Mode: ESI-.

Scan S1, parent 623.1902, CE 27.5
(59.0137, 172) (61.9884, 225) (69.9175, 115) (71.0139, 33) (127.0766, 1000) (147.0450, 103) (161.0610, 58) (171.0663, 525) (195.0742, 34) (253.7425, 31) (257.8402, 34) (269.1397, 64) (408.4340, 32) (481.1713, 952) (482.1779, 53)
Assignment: Fragments with one fitting formula: 127.0766 C7H11O2-, 59.0137 C2H3O2-. No formula scored well. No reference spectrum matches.

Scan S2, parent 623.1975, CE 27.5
(59.0138, 67)[C2H3O2-] (71.0138, 50)[C3H3O2-] (89.0245, 53)[C3H5O3-] (115.0038, 69)[C4H3O4-] (117.0348, 42)[C8H5O-] (119.0504, 46)[C8H7O-] (133.0144, 99)[C4H5O5-] (133.0291, 43)[C8H5O2-] (134.0374, 544)[C8H6O2-•] (149.0608, 50)[C9H9O2-] (163.0400, 99)[C9H7O3-] (193.0505, 1000)[C10H9O4-] (194.0534, 40) (355.1018, 41) (461.1440, 158)
Assignment: [M-H]- of C29H36O15; a weak lead is Bletilloside A, COc1cc(C=CC(=O)OCc2ccc(OC3OC(CO)C(O)C(O)C3O)cc2)ccc1OC1OC(CO)C(O)C(O)C1O or something close to it. Likely class: Organooxygen compounds. Estimated probability 0.62.
Candidates for C29H36O15 [M-H]-, with the chance of each: Bletilloside A, COc1cc(C=CC(=O)OCc2ccc(OC3OC(CO)C(O)C(O)C3O)cc2)ccc1OC1OC(CO)C(O)C(O)C1O (0.19); something else (0.81)

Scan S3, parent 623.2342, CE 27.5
(59.0138, 1000)[C2H3O2-] (61.9882, 129) (71.0137, 79)[C3H3O2-] (73.0294, 44)[C3H5O2-] (85.0295, 40)[C4H5O2-] (101.0246, 56)[C4H5O3-] (123.0458, 38) (193.0502, 32) (207.1392, 393)[C13H19O2-] (251.1292, 133)[C14H19O4-] (269.1387, 51) (311.1495, 96) (369.1918, 86) (461.3121, 37) (519.2211, 38) (579.2448, 38)
Assignment: Best ion formula, uncertain: C30H39O14-. Estimated probability 0.88.

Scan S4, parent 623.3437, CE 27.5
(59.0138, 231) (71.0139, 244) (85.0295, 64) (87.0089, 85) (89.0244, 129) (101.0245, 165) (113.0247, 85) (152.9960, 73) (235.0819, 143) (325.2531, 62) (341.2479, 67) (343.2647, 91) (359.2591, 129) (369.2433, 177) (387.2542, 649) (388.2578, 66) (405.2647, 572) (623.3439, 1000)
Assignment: Fragments with one fitting formula: 113.0247 C5H5O3-, 101.0245 C4H5O3-, 89.0244 C3H5O3-, 87.0089 C3H3O3-, 85.0295 C4H5O2-, 71.0139 C3H3O2-, 59.0138 C2H3O2-. No formula scored well. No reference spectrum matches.

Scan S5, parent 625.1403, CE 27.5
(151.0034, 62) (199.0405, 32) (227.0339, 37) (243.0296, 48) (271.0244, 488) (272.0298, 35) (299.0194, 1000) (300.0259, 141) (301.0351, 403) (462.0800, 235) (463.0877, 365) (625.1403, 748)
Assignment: Composition C27H29O17-; not identified further.

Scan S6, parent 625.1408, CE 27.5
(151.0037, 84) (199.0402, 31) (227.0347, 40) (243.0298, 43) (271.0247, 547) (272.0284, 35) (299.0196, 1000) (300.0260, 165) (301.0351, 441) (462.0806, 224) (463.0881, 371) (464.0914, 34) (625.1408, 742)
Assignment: Composition C27H29O17-; not identified further.

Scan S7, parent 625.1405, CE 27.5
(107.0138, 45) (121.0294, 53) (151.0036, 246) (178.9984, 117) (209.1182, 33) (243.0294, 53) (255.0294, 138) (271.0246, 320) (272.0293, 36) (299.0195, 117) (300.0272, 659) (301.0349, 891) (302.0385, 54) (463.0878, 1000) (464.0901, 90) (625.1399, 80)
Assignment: Composition C27H29O17-; not identified further.

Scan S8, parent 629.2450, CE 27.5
(59.0138, 242)[C2H3O2-] (61.9883, 52) (71.0138, 152)[C3H3O2-] (89.0244, 211)[C3H5O3-] (99.0815, 77)[C6H11O-] (101.0245, 64)[C4H5O3-] (113.0245, 60)[C5H5O3-] (119.0348, 77)[C4H7O4-] (123.0452, 127)[C7H7O2-] (127.0765, 1000)[C7H11O2-] (129.0558, 241)[C6H9O3-] (153.0556, 115)[C8H9O3-] (171.0663, 564)[C8H11O4-] (179.0559, 111)[C6H11O6-] (351.1294, 365) (457.1709, 99) (523.2025, 983) (524.2053, 101)
Assignment: Best ion formula, uncertain: C29H41O15-. Estimated probability 0.74.

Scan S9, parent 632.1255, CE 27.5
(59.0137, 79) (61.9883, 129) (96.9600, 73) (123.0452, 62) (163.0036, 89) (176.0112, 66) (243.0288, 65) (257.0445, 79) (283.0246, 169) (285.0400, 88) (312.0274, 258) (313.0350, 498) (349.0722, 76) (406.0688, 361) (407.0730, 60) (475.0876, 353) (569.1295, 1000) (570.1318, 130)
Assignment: Fragments with one fitting formula: 123.0452 C7H7O2-, 59.0137 C2H3O2-. No formula scored well. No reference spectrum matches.

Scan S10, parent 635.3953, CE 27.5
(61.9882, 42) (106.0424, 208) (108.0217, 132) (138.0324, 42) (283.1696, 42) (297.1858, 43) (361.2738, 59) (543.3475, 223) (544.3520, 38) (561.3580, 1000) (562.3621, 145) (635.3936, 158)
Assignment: Best ion formula, uncertain: C39H55O7-.

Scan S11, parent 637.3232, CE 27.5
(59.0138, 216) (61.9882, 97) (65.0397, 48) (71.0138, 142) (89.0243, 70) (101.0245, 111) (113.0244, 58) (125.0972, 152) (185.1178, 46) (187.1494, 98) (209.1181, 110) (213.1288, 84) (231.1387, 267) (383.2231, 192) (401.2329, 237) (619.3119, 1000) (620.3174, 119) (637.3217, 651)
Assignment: Best ion formula, uncertain: C33H49O12-.

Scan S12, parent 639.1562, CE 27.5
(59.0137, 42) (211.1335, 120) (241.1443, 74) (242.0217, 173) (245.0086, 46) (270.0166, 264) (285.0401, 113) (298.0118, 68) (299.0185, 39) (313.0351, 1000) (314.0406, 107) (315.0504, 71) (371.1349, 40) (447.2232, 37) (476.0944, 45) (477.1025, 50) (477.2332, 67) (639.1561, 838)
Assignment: Composition C28H31O17-; not identified further.

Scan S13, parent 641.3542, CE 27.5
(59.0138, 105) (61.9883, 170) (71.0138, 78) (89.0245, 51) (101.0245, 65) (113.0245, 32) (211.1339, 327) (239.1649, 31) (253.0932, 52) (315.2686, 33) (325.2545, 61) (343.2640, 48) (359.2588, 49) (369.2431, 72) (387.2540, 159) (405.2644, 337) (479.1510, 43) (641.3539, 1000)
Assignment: Fragments with one fitting formula: 113.0245 C5H5O3-, 101.0245 C4H5O3-, 89.0245 C3H5O3-, 71.0138 C3H3O2-, 59.0138 C2H3O2-. No formula scored well. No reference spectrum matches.

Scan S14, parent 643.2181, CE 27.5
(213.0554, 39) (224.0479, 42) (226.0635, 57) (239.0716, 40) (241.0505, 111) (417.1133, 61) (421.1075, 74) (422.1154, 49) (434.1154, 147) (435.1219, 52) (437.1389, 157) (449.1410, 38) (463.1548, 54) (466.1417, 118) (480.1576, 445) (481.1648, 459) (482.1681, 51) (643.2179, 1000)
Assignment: Ion C36H35O11-, likely [M-H]- of C36H36O11; structure open.

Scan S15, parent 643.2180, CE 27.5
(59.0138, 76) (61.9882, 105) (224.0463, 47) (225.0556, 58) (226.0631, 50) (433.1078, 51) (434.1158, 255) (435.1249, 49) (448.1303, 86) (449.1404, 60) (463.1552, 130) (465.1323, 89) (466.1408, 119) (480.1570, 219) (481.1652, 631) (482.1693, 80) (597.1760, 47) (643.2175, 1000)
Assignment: Composition C36H35O11-; not identified further.

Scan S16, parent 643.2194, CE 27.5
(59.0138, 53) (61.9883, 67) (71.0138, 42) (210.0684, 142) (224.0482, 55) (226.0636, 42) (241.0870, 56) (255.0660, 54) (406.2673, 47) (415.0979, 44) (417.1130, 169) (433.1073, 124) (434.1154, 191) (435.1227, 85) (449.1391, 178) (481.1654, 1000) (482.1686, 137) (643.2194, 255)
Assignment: Ion C36H35O11-, likely [M-H]- of C36H36O11; structure open.

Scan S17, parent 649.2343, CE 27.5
(57.0344, 142)[C3H5O-] (59.0138, 299)[C2H3O2-] (71.0138, 205)[C3H3O2-] (85.0294, 166)[C4H5O2-] (87.0088, 396)[C3H3O3-] (99.0088, 150)[C4H3O3-] (99.0815, 376)[C6H11O-] (123.0452, 772)[C7H7O2-] (127.0765, 448)[C7H11O2-] (129.0194, 288)[C5H5O4-] (129.0558, 574)[C6H9O3-] (153.0557, 425)[C8H9O3-] (171.0662, 104)[C8H11O4-] (209.0667, 177)[C7H13O7-] (285.0981, 104)[C13H17O7-] (457.1713, 175) (599.1981, 127)[C27H35O15- (CH6O2 lost)] (649.2344, 1000)[C28H41O17- (precursor)]
Assignment: Best ion formula, uncertain: C28H41O17-. Estimated probability 0.83.

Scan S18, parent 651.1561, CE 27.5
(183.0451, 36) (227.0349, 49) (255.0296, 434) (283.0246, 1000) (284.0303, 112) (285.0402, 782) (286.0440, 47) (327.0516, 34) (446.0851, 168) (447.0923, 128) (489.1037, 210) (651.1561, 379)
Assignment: Ion C29H31O17-, likely [M-H]- of C29H32O17; structure open.

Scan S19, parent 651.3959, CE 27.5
(59.0138, 284)[C2H3O2-] (61.9882, 99) (71.0138, 418)[C3H3O2-] (73.0294, 118)[C3H5O2-] (83.0138, 77)[C4H3O2-] (85.0295, 191)[C4H5O2-] (89.0243, 126)[C3H5O3-] (95.0138, 45)[C5H3O2-] (99.0087, 40)[C4H3O3-] (101.0244, 341)[C4H5O3-] (113.0244, 177)[C5H5O3-] (119.0350, 47)[C4H7O4-] (147.0451, 94)[C9H7O2-] (161.0454, 72)[C6H9O5-] (327.2888, 41) (489.3428, 558) (490.3451, 71) (651.3953, 1000)[C32H59O13- (precursor)]
Assignment: Composition C32H59O13-; not identified further. Estimated probability 1.00.

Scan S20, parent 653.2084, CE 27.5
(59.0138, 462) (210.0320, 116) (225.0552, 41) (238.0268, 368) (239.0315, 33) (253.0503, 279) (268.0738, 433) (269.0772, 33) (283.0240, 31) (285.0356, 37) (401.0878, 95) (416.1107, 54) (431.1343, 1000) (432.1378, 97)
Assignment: Ion C30H37O16-, likely [M+CH3COO]- of C28H34O14; structure open.

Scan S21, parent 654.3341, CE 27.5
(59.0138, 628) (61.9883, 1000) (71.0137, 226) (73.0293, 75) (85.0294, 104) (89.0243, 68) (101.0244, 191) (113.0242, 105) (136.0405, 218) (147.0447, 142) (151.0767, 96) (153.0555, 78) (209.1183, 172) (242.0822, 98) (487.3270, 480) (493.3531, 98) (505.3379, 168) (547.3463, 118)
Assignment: Fragments with one fitting formula: 136.0405 C7H6NO2-, 101.0244 C4H5O3-, 89.0243 C3H5O3-, 85.0294 C4H5O2-, 73.0293 C3H5O2-, 71.0137 C3H3O2-, 59.0138 C2H3O2-. No formula scored well. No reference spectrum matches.

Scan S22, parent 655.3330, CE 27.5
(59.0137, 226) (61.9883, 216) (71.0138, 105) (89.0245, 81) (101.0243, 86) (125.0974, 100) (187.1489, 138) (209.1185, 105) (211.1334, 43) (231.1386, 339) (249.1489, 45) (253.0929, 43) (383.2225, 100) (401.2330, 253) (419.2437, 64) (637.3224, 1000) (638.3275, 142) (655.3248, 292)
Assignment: Fragments with one fitting formula: 125.0974 C8H13O-, 101.0243 C4H5O3-, 89.0245 C3H5O3-, 71.0138 C3H3O2-, 59.0137 C2H3O2-. No formula scored well. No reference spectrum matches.

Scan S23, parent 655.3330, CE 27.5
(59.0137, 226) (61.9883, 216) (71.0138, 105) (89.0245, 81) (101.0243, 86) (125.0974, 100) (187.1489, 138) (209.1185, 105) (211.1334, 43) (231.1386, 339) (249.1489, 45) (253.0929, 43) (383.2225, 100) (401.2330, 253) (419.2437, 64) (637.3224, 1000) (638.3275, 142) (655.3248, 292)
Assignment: Fragments with one fitting formula: 125.0974 C8H13O-, 101.0243 C4H5O3-, 89.0245 C3H5O3-, 71.0138 C3H3O2-, 59.0137 C2H3O2-. No formula scored well. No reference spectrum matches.

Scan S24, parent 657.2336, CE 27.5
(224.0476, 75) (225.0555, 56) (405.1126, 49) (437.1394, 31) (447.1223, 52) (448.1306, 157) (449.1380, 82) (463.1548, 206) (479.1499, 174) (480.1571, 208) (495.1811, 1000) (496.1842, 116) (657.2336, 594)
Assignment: Ion C37H37O11-, likely [M-H]- of C37H38O11; structure open.

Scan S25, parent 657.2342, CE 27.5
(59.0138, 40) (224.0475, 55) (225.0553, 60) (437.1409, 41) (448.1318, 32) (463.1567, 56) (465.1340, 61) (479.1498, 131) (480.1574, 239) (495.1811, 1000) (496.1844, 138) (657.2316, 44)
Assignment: Ion C37H37O11-, likely [M-H]- of C37H38O11; structure open.

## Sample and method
Organism listed for the study: Bletilla striata
MS platform: Q Exactive
Study: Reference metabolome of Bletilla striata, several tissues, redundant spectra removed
